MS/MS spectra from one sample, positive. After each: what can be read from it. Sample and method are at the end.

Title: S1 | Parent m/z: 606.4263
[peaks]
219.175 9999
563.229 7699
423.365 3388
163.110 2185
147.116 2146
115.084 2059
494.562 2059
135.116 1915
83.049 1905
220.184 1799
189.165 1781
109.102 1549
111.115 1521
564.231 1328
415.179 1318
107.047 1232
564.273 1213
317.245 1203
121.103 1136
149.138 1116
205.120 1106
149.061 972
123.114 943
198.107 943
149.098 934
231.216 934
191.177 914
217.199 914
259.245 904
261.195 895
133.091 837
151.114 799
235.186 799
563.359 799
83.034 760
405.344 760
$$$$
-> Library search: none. No formula scored well. By mass alone: 109.102 C8H13+. It comes off at 1115 s.

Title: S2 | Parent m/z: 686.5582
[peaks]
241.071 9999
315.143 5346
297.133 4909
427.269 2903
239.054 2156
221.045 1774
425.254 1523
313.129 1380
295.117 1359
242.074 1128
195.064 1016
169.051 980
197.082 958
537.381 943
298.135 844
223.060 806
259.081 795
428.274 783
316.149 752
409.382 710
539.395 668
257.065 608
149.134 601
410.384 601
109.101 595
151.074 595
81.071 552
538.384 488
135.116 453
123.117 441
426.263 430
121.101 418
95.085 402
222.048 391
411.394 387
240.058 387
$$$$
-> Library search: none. No formula scored well. By mass alone: 81.071 C6H9+. It comes off at 1118 s.

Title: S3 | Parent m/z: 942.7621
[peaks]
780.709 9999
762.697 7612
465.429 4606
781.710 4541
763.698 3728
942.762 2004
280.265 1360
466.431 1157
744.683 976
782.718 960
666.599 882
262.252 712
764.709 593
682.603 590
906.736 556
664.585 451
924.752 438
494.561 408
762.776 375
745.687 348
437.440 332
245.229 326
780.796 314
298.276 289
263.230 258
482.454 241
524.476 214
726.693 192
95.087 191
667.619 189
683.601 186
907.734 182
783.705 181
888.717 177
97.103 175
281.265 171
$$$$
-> Tentatively the lipid HexCer 48:2;O5 (C54H103NO11, [M+H]+). (p = 0.51). It comes off at 1122 s.
Annotated peaks: 262.252 = C18H32N+ | 280.265 = C18H34NO+ | 465.429 = C30H57O3+ | 494.561 = C34H72N+ | 664.585 = C41H78NO5+ | 666.599 = C41H80NO5+ | 682.603 = C41H80NO6+ | 744.683 = C48H90NO4+ | 762.697 = C48H92NO5+ | 764.709 = C48H94NO5+ | 780.709 = C48H94NO6+ | 782.718 = C48H96NO6+ | 906.736 = C54H100NO9+ loss of 2 H2O | 924.752 = C54H102NO10+ loss of H2O | 942.762 = precursor

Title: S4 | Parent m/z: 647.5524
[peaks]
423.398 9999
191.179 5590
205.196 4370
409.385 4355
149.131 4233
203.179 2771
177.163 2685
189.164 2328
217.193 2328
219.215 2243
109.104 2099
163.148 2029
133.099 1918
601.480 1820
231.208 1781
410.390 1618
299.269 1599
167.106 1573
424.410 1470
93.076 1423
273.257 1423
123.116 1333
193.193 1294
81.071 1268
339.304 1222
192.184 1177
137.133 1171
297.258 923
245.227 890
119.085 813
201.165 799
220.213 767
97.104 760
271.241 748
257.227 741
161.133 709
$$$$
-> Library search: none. No formula scored well. By mass alone: 81.071 C6H9+. It comes off at 1133 s.

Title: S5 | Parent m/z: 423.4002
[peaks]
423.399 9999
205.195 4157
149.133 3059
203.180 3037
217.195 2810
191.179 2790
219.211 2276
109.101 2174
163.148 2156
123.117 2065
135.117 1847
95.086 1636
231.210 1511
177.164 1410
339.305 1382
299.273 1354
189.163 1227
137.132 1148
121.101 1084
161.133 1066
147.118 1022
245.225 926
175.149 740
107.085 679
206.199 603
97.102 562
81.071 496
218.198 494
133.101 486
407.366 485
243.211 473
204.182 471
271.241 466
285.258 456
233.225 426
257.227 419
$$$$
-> Best ion formula, uncertain: C31H51+. (p = 0.80). It comes off at 1134 s.
Annotated peaks: 81.071 = C6H9+ | 95.086 = C7H11+ | 97.102 = C7H13+ | 107.085 = C8H11+ | 109.101 = C8H13+ | 133.101 = C10H13+ | 147.118 = C11H15+ | 161.133 = C12H17+ | 175.149 = C13H19+ | 205.195 = C15H25+ | 217.195 = C16H25+ | 219.211 = C16H27+ | 231.210 = C17H27+ | 233.225 = C17H29+ | 243.211 = C18H27+ | 245.225 = C18H29+ | 257.227 = C19H29+ | 271.241 = C20H31+ | 285.258 = C21H33+ | 299.273 = C22H35+ | 339.305 = C25H39+ loss of C6H12 | 407.366 = C30H47+ loss of CH4 | 423.399 = precursor

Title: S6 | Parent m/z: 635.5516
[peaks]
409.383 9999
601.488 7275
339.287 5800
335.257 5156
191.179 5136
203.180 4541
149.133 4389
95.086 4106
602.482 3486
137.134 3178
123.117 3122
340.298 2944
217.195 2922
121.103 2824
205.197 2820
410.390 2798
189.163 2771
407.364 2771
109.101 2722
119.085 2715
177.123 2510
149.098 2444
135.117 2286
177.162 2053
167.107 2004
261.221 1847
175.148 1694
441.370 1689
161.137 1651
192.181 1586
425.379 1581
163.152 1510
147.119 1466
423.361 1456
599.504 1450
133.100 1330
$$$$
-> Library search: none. No formula scored well. By mass alone: 95.086 C7H11+. It comes off at 1134 s.

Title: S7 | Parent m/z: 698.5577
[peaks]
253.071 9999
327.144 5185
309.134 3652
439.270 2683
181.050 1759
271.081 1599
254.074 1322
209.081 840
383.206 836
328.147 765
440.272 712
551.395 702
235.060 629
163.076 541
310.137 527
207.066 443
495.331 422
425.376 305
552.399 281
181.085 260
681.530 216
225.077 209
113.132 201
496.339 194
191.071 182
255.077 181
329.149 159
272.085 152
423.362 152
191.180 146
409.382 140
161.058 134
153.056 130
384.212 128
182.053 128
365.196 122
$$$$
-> Likely formula C40H72O8 ([M+NH4]+, ion C40H76NO8+). (p = 0.85). It comes off at 1136 s.
Annotated peaks: 163.076 = C10H11O2+ | 181.050 = C9H9O4+ | 207.066 = C11H11O4+ | 209.081 = C11H13O4+ | 235.060 = C12H11O5+ | 253.071 = C12H13O6+ | 271.081 = C12H15O7+ | 309.134 = C16H21O6+ | 327.144 = C16H23O7+ | 383.206 = C20H31O7+

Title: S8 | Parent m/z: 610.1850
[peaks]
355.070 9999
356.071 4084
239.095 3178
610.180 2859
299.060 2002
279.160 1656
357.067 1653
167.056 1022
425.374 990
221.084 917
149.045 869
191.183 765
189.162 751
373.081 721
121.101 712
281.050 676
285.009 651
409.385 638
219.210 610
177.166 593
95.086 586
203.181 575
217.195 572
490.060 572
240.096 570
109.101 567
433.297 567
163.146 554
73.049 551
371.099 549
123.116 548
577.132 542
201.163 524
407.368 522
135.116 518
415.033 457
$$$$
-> Likely siloxane background ion. This scan alone may not settle the call. (p = 0.91). It comes off at 1136 s.

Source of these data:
Source: Euphorbia platyclada
Instrument: Maxis II q-TOF
Preparation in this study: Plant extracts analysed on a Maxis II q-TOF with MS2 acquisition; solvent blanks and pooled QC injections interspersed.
Run details: material: stem
Project: Various plant parts
Keywords: Euphorbia, LC-MS
MassIVE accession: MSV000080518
